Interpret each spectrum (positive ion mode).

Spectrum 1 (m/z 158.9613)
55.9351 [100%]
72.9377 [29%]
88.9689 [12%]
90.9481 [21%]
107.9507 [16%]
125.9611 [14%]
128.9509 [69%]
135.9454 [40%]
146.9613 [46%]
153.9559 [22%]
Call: Likely inorganic or metal-containing ion. Elutes at 48 s.

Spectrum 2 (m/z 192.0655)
86.0063 [30%]
94.0656 [27%] C6H8N+ (C4H2O3 lost)
99.0081 [18%] C4H3O3+ (C6H7N lost)
128.0165 [19%]
132.0445 [19%] C8H6NO+ (C2H4O2 lost)
146.0274 [15%]
146.0600 [100%] C9H8NO+ (CH2O2 lost)
150.0550 [24%] C8H8NO2+ (C2H2O lost)
174.0222 [33%]
174.0548 [35%] C10H8NO2+ (H2O lost)
Call: Best ion formula, uncertain: C10H10NO3+. Elutes at 49 s.
Ranked candidates for C10H9NO3 [M+H]+: 4-anilino-4-oxobut-2-enoic acid, O=C(O)C=CC(=O)Nc1ccccc1 38%; none of these 62%

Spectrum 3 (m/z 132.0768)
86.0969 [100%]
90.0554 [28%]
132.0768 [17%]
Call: Ion formula C4H10N3O2+; adduct and structure open. Much of the strong signal is not assigned to this ion. Elutes at 49 s.

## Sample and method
Sample origin: Golden Syrian hamster
Mass spectrometer: Q Exactive Plus
Treatment: antibiotics
Health: infected with Leishmania donovani
Material: spleen
Method: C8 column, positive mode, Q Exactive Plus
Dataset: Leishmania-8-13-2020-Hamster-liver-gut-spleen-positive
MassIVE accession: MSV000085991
